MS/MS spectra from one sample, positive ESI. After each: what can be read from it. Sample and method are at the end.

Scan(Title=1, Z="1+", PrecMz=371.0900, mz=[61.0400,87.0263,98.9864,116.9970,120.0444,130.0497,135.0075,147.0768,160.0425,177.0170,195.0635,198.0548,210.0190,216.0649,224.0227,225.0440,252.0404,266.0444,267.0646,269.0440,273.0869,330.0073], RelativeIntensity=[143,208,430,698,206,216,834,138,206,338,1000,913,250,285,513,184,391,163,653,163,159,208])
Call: Fragments with one fitting formula: 147.0768 C5H11N2O3+, 130.0497 C5H8NO3+. Candidate ion formulas, none certain: C18H16ClN4O3+ (85% of fragment height). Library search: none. Retention 74 s.

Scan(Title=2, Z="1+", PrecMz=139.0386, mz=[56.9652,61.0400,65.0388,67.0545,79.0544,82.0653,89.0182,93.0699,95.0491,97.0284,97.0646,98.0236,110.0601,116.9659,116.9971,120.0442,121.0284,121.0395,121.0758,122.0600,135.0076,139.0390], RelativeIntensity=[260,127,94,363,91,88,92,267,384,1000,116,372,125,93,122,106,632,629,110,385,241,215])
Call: Likely formula C7H6O3 ([M+H]+, ion C7H7O3+). Retention 75 s.

Scan(Title=3, Z="1+", PrecMz=217.1072, mz=[81.0699,93.0699,95.0491,95.0855,97.0647,107.0855,109.0648,111.0804,121.0647,125.0598,125.0960,128.1069,135.0803,137.0596,139.0752,153.0909,155.0703,163.0753,169.0858,181.0860,199.0965,217.1070], RelativeIntensity=[176,320,132,146,122,126,487,160,1000,298,257,407,432,271,153,834,609,209,601,360,231,188], annotation=["C6H9+","C7H9+","C6H7O+","C7H11+","C6H9O+","C8H11+","C7H9O+","C7H11O+","C8H9O+ (loss of C2H8O4)","C7H9O2+ (loss of C3H8O3)","C8H13O+ (loss of C2H4O4)","","C9H11O+ (loss of CH6O4)","C8H9O2+ (loss of C2H8O3)","C8H11O2+ (loss of C2H6O3)","C9H13O2+ (loss of CH2O2 + H2O)","C8H11O3+ (loss of C2H6O2)","C10H11O2+ (loss of 3 H2O)","C9H13O3+ (loss of CH4O2)","C10H13O3+ (loss of 2 H2O)","C10H15O4+ (loss of H2O)","precursor"])
Call: Likely formula C10H16O5 ([M+H]+, ion C10H17O5+). Retention 75 s.

Scan(Title=4, Z="1+", PrecMz=282.0962, mz=[61.0400,84.0442,85.0284,101.0234,107.0490,119.0490,120.0808,123.0442,130.0499,136.0757,148.0604,150.0775,165.0546,166.0862,182.0806,200.0706,218.0813,235.1065,236.0906,238.0764,264.0861,264.1223], RelativeIntensity=[223,171,130,211,195,104,365,120,497,1000,157,159,329,141,195,107,422,115,204,178,91,81], annotation=["","C4H6NO+","C4H5O2+","C4H5O3+","C7H7O+ hydroxybenzyl","C8H7O+","C8H10N+ phenylalanine immonium","C7H7O2+","C5H8NO3+","C8H10NO+ tyrosine immonium","C5H10NO4+","","C9H9O3+","C9H12NO2+","C9H12NO3+","C12H10NO2+ (loss of CH6O4)","C12H12NO3+ (loss of CH2O2 + H2O)","","C12H14NO4+ (loss of CH2O2)","","C13H14NO5+ (loss of H2O)",""])
Call: [M+H]+ of C13H15NO6, probably O=C(O)CCC(=O)NC(Cc1ccc(O)cc1)C(=O)O. Class: Carboxylic acids and derivatives. Retention 75 s.
Chance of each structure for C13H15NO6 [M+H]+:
  O=C(O)CCC(=O)NC(Cc1ccc(O)cc1)C(=O)O, p=72%
  other, p=28%

Scan(Title=5, Z="1+", PrecMz=222.0983, mz=[61.0400,89.9636,105.0335,131.9850,132.9693,147.0439,149.9961,150.9800,163.0024,165.0645,166.0723,193.0015,222.0981], RelativeIntensity=[24,31,62,22,50,62,42,23,62,1000,133,25,350], annotation=["","","","","","","","","","C6H7N5O+•","C6H8N5O+ (loss of C3H4O)","","precursor"])
Call: [M+H]+ of C9H11N5O2; best candidate, uncertain: Isosepiapterin, CCC(=O)C1=Nc2c([nH]c(N)nc2=O)NC1. Class: Pteridines and derivatives. Retention 75 s.
Chance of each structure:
  Isosepiapterin, CCC(=O)C1=Nc2c([nH]c(N)nc2=O)NC1 as [M+H]+, p=62%
  Dihydrobiopterin, CC(O)C(O)C1=Nc2c([nH]c(N)nc2=O)NC1 as [M+H-H2O]+, p=8%
  other, p=30%

Scan(Title=6, Z="1+", PrecMz=240.0975, mz=[61.0400,70.0654,84.0808,89.0596,95.0490,105.0335,106.0369,130.0863,134.0963,162.0548,163.0750,165.0183,180.0654,197.1283,205.1222], RelativeIntensity=[24,33,41,46,25,1000,30,27,140,20,29,29,177,57,28], annotation=["","","C5H10N+","C4H9O2+","","C7H5O+","","","C9H12N+","","","","C9H10NO3+ (loss of CH4N2O)","",""])
Call: Ion formula C10H14N3O4+; adduct and structure open. A better scan would help confirm this. Retention 75 s.

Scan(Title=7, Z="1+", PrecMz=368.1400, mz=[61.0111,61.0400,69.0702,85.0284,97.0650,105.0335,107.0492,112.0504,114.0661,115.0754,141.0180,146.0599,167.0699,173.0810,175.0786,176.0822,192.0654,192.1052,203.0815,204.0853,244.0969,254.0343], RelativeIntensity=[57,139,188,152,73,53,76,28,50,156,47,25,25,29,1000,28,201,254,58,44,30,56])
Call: Fragments with one fitting formula: 115.0754 C6H11O2+, 107.0492 C7H7O+, 97.0650 C6H9O+, 85.0284 C4H5O2+, 69.0702 C5H9+. Formula: undetermined. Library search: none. Retention 76 s.

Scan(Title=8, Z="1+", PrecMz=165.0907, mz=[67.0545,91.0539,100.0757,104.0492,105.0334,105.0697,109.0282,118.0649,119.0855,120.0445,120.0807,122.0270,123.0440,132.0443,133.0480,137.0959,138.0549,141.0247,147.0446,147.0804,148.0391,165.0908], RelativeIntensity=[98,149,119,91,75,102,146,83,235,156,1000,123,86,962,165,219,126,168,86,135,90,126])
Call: Precursor loses H2O to 147.0804, CO to 137.0959, CH2O2 to 119.0855, C4H8 to 109.0282. Fragments with one fitting formula: 137.0959 C9H13O+, 123.0440 C7H7O2+, 120.0807 C8H10N+, 119.0855 C9H11+, 118.0649 C8H8N+, 109.0282 C6H5O2+, 105.0697 C8H9+, 104.0492 C7H6N+, 91.0539 C7H7+, 67.0545 C5H7+. Often a marker: 120.0807 (phenylalanine immonium); isomers are possible. Formula: undetermined. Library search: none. Retention 76 s.

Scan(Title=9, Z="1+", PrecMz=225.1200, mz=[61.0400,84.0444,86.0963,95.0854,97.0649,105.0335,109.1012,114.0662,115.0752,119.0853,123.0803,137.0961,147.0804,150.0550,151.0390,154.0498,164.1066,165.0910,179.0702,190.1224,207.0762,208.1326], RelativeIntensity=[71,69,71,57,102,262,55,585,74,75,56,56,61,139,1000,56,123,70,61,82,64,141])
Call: Fragments with one fitting formula: 115.0752 C6H11O2+, 97.0649 C6H9O+, 95.0854 C7H11+, 86.0963 C5H12N+, 84.0444 C4H6NO+. Formula: undetermined. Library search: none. Retention 76 s.

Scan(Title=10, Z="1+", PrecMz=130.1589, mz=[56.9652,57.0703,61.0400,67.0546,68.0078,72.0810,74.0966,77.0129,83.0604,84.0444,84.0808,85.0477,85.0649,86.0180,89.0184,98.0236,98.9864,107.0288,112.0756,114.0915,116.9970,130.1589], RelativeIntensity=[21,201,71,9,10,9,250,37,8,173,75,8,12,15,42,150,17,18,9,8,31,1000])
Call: Ion formula C8H20N+; adduct and structure open. Retention 76 s.

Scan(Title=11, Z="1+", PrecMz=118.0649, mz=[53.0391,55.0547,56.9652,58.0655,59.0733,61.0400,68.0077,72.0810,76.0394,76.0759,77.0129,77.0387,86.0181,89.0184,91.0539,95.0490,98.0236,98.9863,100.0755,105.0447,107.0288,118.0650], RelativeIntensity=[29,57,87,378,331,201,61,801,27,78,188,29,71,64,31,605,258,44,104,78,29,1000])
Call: Best ion formula, uncertain: C8H8N+. Retention 76 s.

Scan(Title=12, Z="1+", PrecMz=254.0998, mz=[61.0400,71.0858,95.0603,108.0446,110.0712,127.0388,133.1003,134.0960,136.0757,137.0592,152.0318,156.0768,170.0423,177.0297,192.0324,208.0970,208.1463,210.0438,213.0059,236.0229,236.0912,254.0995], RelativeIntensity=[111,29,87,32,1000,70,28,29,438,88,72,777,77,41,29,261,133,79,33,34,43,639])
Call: Ion formula C10H17NNaO5+; adduct and structure open. Another ion of the same compound would help confirm this. Retention 76 s.

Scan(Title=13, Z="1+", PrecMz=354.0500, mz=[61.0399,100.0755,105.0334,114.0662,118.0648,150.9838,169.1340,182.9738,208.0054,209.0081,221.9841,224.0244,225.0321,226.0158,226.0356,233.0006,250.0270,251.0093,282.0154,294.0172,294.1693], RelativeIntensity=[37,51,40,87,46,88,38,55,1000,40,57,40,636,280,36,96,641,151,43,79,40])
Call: Fragments with one fitting formula: 114.0662 C4H8N3O+, 100.0755 C5H10NO+. Candidate ion formulas, none certain: C12H12N5O6S+ (86% of fragment height). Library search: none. Retention 77 s.

Scan(Title=14, Z="1+", PrecMz=226.1548, mz=[61.0400,70.0654,81.0700,86.0964,93.0700,105.0334,106.0369,107.0853,114.0661,121.1010,148.1121,151.0390,164.1071,167.0701,180.1013,181.1456,190.1223,208.0972,208.1324,209.1292,210.0757,226.1561], RelativeIntensity=[30,31,33,49,32,245,30,33,1000,32,34,586,134,326,36,64,100,30,205,39,131,126], annotation=["","","","C5H12N+","","C7H5O+","","","C4H8N3O+","","","","C10H14NO+ (loss of CH6N2O)","","","","","","","","","precursor"])
Call: Likely formula C11H19N3O2 ([M+H]+, ion C11H20N3O2+). Retention 77 s.

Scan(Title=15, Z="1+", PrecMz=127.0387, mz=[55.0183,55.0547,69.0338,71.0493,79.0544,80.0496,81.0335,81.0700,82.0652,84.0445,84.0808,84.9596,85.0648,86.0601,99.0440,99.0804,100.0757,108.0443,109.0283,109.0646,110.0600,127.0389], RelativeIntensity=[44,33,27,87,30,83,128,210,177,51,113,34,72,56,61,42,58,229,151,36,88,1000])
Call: Precursor loses H2O to 109.0283, CO to 99.0440, CH2O2 to 81.0335. Fragments with one fitting formula: 109.0283 C6H5O2+, 99.0440 C5H7O2+, 81.0335 C5H5O+, 79.0544 C6H7+, 71.0493 C4H7O+, 69.0338 C4H5O+, 55.0547 C4H7+, 55.0183 C3H3O+. Formula: undetermined. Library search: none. Retention 78 s.

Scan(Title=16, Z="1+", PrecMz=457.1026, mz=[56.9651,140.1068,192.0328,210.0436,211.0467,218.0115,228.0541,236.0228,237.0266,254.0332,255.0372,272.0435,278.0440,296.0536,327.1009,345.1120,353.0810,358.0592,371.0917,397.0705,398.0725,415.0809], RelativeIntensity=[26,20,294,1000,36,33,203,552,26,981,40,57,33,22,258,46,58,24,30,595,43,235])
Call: Candidate ion formulas, none certain: C17H21N4O9S+ (95% of fragment height). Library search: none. Retention 78 s.

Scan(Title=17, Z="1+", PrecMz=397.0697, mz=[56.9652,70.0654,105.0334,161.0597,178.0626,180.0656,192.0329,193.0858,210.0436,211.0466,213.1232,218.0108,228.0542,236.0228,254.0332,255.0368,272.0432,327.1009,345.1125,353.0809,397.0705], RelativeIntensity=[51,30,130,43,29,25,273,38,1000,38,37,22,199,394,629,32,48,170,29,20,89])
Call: Candidate ion formulas, none certain: C16H17N2O8S+ (88% of fragment height). The first would be C16H16N2O8S as [M+H]+. Assuming C16H17N2O8S+: fragments: 254.0332 C7H12NO7S+, 236.0228 C7H10NO6S+, 210.0436 C6H12NO5S+, 192.0329 C6H10NO4S+, 161.0597 C10H9O2+, 105.0334 C7H5O+. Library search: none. Retention 78 s.

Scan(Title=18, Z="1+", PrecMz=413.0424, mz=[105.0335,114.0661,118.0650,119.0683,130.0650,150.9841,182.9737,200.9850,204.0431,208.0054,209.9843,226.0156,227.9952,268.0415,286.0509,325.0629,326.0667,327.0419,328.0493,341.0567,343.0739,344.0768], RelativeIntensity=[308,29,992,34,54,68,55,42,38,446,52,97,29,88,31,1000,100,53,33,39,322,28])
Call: Probably not a sample metabolite as such: iron adduct ion, FeC18H17N2O6+. Retention 79 s.

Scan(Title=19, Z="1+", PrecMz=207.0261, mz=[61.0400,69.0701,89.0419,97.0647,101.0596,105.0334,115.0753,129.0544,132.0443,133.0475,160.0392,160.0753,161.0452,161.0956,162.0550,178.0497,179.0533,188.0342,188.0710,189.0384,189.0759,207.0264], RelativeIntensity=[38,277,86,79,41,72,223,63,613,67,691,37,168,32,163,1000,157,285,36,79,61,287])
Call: Best ion formula, uncertain: C8H8NaO5+. Another ion of the same compound would help confirm this. Some main peaks are unassigned, so the spectrum may be mixed. Retention 79 s.

Scan(Title=20, Z="1+", PrecMz=326.1595, mz=[60.0812,85.0284,86.0316,103.0388,113.0231,120.0442,131.0341,132.0442,134.0599,137.0596,141.0181,144.1016,150.0549,151.0585,159.0285,162.0546,198.0547,205.0618,216.0658,267.0861,273.0866,326.1591], RelativeIntensity=[110,1000,30,22,25,29,28,25,93,263,118,38,886,51,25,20,136,21,61,83,51,429], annotation=["C3H10N+","C4H5O2+","","","","","","","C8H8NO+","C8H9O2+","C6H5O4+","","C8H8NO2+","","","","","","","C13H15O6+ (loss of C3H9N)","","precursor"])
Call: Best ion formula, uncertain: C16H24NO6+. Retention 79 s.

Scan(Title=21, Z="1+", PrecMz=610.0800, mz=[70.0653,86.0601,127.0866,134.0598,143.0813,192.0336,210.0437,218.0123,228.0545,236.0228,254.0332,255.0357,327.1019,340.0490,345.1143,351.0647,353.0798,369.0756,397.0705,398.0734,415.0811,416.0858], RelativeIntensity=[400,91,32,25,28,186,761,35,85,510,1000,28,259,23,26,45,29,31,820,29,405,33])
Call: Fragments with one fitting formula: 86.0601 C4H8NO+, 70.0653 C4H8N+. Often a marker: 70.0653 (proline immonium); isomers are possible. Formula: undetermined. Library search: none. Retention 80 s.

Scan(Title=22, Z="1+", PrecMz=272.0920, mz=[61.0399,70.0655,87.0440,88.0392,91.0544,95.0856,105.0334,105.0696,119.0854,120.0808,121.0646,127.0393,139.0746,149.0592,152.0312,184.0765,186.0194,192.0647,198.0542,211.1077,230.0819,272.0921], RelativeIntensity=[42,16,11,11,14,11,53,15,14,15,12,13,13,14,79,18,284,63,19,60,15,1000], annotation=["","C4H8N+","","","C7H7+","","C7H5O+","C8H9+","C9H11+","C8H10N+","C8H9O+","C6H7O3+","C8H11O2+","C9H9O2+","C5H7NNaO3+","C7H15NNaOS+ (loss of C3H4O3)","C5H9NNaO3S+ (loss of C5H10O)","","","","C8H17NNaO3S+ (loss of C2H2O)","precursor"])
Call: Likely formula C10H19NO4S ([M+Na]+, ion C10H19NNaO4S+). Class: Carboxylic acids and derivatives. Retention 80 s.
Chance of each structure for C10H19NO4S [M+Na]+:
  N-acetylfelinine*, CC(=O)NC(CSC(C)(C)CCO)C(=O)O, p=38%
  other, p=62%

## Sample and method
Organism or sample type: Homo sapiens
Mass spectrometer: Q Exactive
Preparation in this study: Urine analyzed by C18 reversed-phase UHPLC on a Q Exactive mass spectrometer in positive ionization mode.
This injection: clinical group: healthy; material: urine; method: C18 RP-UHPLC positive mode, Q Exactive
Dataset: SEED Grants - - Urine
